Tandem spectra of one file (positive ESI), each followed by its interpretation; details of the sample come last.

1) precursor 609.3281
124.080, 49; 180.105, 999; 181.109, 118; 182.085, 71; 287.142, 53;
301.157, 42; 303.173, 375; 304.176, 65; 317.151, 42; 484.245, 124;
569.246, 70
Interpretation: Likely formula C33H44N4O7 ([M+H]+, ion C33H45N4O7+). tR 4.7 min.

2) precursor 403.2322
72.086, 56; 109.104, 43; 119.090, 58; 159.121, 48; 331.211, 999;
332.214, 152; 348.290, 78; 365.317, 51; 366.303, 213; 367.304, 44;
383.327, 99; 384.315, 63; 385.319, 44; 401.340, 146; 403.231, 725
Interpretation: Ion formula probably C18H36NaO8+. A better scan would help confirm this. tR 4.7 min.
Structure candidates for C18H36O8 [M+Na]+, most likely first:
  CC(O)COC(C)COC(C)COC(C)COC(C)COCCC(=O)O 0.20
  CCC(C)COCCOCCOCCOCCOCCOCCC(=O)O 0.08
  none of these 0.72

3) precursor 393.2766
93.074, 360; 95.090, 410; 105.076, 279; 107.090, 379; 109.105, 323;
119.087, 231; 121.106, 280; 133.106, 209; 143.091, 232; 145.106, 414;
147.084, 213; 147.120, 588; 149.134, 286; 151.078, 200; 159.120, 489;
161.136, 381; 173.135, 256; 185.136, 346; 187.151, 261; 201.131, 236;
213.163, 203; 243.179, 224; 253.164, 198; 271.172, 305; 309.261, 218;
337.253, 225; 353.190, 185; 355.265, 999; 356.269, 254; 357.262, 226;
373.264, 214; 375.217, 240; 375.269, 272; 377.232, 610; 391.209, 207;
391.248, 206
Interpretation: Ion formula probably C22H37N2O4+. Much of the strong signal is not assigned to this ion. tR 4.7 min.

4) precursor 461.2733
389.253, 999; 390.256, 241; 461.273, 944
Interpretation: Likely formula C21H42O9 ([M+Na]+, ion C21H42NaO9+). tR 4.8 min.
Structure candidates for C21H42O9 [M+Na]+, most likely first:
  CC(O)COC(C)COC(C)COC(C)COC(C)COC(C)COCCC(=O)O 0.24
  CC(O)COC(C)COC(C)COC(C)COC(C)COC(C)COC(C)C(=O)O (in silico) 0.11
  none of these 0.65

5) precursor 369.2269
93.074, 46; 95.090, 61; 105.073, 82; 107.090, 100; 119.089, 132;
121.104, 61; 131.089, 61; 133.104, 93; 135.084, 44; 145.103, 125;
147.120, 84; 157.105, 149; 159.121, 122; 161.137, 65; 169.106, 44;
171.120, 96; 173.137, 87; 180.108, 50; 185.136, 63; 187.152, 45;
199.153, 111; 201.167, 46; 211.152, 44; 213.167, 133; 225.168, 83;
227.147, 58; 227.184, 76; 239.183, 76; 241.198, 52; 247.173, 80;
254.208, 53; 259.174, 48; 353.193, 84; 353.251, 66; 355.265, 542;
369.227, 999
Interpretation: Ion formula probably C18H34NaO6+. Another ion of the same compound would help confirm this. tR 4.8 min.

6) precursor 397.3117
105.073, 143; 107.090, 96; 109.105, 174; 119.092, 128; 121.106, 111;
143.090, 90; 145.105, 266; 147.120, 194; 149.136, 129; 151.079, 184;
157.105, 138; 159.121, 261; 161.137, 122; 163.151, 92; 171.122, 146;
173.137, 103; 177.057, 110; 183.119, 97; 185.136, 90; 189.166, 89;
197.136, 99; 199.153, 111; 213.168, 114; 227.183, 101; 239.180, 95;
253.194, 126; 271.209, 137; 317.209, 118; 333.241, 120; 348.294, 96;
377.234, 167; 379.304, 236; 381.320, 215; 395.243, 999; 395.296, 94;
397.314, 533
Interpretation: The ion is C27H41O2+. A better scan would help confirm this. Much of the strong signal is not assigned to this ion. tR 4.9 min.

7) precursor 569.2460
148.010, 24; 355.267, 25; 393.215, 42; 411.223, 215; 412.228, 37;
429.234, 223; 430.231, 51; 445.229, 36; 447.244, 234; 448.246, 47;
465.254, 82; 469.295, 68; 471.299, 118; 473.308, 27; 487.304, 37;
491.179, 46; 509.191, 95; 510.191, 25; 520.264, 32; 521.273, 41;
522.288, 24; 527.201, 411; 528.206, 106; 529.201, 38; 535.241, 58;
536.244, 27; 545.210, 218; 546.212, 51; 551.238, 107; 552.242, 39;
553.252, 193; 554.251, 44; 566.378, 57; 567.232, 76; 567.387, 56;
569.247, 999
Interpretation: Neutral losses: H2O to 551.238, C3H6 to 527.201, C6H8O6 to 393.215. Tentative formulas, best first: C28H43O8P2+ (79% of fragment height); C37H33N2O4+ (74% of fragment height). Top candidate: [M+H]+ of C28H42O8P2. Assuming C28H43O8P2+: main product ions: 551.238 C28H41O7P2+, 527.201 C25H37O8P2+, 509.191 C25H35O7P2+, 491.179 C25H33O6P2+, 429.234 C22H39O4P2+. tR 4.9 min.

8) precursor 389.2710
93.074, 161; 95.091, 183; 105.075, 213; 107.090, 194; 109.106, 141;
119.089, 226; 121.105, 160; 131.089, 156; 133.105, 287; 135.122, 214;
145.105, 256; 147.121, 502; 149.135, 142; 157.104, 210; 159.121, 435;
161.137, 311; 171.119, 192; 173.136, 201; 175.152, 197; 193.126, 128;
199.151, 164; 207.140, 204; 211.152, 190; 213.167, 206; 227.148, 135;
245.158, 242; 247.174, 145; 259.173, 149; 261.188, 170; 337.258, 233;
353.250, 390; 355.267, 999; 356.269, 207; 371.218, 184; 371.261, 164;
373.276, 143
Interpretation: The ion is C24H37O4+. A better scan would help confirm this. Much of the strong signal is not assigned to this ion. tR 4.9 min.

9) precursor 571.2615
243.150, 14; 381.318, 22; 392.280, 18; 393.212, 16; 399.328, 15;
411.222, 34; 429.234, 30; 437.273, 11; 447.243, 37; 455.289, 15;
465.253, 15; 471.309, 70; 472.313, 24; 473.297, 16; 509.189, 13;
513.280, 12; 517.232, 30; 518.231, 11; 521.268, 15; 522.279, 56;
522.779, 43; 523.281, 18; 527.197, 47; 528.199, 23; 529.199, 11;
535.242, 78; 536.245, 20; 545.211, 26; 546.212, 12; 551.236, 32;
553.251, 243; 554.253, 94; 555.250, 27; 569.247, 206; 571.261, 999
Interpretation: Neutral losses: H2O to 553.251, 2 H2O to 535.242, 3 H2O to 517.232. tR 4.9 min.

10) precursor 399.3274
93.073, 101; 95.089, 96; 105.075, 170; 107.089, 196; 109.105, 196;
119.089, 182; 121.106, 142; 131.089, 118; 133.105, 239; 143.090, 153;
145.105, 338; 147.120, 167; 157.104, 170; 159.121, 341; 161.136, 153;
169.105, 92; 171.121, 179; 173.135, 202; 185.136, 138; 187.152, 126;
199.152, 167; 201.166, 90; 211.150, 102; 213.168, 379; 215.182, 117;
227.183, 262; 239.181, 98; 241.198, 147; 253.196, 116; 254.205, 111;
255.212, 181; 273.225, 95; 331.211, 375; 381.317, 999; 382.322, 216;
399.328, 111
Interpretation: The ion is C27H43O2+. A better scan would help confirm this. Much of the strong signal is not assigned to this ion. tR 4.9 min.

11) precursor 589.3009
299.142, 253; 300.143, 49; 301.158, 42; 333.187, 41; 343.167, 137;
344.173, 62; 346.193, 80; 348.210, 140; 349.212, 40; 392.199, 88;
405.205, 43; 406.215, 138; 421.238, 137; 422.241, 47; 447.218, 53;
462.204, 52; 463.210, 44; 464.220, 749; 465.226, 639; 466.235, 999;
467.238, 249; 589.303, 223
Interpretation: Likely formula C33H40N4O6 ([M+H]+, ion C33H41N4O6+). Likely class: Tetrapyrroles and derivatives. tR 4.9 min.
Assigned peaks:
  589.303 C33H41N4O6+ precursor
  466.235 C26H32N3O5+
  465.226 C28H33O6+
  464.220 C26H30N3O5+
  463.210 C28H31O6+
  462.204 C26H28N3O5+
  447.218 C28H31O5+
  406.215 C24H28N3O3+
  392.199 C23H26N3O3+
  348.210 C22H26N3O+
  346.193 C22H24N3O+
  343.167 C19H23N2O4+
  333.187 C23H25O2+
  299.142 C17H19N2O3+
Structure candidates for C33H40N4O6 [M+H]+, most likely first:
  CC=C1C(=CC2=NC(=Cc3[nH]c(CC4NC(=O)C(CC)=C4C)c(C)c3CCC(=O)O)C(CCC(=O)O)=C2C)NC(=O)C1C (in silico) 0.13
  none of these 0.87

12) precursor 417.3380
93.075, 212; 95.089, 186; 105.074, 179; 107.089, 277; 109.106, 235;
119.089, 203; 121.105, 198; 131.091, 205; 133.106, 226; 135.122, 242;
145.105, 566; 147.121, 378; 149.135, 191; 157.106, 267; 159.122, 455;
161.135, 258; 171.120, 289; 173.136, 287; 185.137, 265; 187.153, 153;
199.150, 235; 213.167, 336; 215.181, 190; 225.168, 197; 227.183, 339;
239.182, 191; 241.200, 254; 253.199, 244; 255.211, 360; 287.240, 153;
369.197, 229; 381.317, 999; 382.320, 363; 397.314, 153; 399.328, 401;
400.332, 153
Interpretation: The ion is C27H45O3+. A better scan would help confirm this. Much of the strong signal is not assigned to this ion. tR 4.9 min.

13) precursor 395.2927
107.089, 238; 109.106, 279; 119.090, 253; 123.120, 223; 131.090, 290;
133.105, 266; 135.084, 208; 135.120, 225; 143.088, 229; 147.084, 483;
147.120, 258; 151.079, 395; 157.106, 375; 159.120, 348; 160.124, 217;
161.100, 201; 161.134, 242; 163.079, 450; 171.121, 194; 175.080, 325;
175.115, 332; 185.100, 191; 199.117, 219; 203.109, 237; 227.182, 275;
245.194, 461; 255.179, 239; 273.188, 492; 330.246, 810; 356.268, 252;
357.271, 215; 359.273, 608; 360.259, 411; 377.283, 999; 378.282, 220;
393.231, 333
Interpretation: The ion is C22H39N2O4+. A better scan would help confirm this. Much of the strong signal is not assigned to this ion. tR 5.0 min.

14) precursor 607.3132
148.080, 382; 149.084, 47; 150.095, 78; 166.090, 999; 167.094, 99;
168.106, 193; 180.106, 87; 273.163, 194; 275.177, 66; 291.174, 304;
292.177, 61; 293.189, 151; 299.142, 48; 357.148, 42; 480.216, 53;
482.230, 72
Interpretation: Likely formula C33H42N4O7 ([M+H]+, ion C33H43N4O7+). Much of the strong signal is not assigned to this ion. tR 5.0 min.

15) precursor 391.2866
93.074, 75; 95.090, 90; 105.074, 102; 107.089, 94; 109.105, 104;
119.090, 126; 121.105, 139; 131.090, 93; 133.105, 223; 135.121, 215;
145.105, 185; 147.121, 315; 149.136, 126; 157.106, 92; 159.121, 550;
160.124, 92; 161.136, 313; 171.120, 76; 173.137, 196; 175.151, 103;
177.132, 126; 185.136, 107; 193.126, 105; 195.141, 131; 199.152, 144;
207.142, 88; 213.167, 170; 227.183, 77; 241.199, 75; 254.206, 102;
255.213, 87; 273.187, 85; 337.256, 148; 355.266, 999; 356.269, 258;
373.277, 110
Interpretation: Ion formula probably C24H39O4+. A better scan would help confirm this. Much of the strong signal is not assigned to this ion. tR 5.0 min.

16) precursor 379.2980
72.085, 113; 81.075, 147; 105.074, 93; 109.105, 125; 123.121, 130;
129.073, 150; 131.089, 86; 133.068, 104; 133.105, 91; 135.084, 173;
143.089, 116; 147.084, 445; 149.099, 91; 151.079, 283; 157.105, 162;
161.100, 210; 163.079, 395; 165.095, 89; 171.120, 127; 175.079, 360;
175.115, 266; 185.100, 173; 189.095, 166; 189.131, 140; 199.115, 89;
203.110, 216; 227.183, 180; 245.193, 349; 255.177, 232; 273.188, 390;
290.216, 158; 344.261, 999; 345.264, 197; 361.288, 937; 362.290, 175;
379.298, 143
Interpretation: Ion formula probably C22H39N2O3+. Much of the strong signal is not assigned to this ion. tR 5.1 min.

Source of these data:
Source: Mus musculus
Acquired on: impact
Run details: material: feces; latitude and longitude as deposited: 32.84 N, 117.26 W; health: Chagas disease (infected); treatment: Trypanosoma cruzi infection (CL+Luc); extract: 50% methanol; method: LC-MS C18 positive ESI, maXis Impact; time: day 35 post-infection; infection phase: post
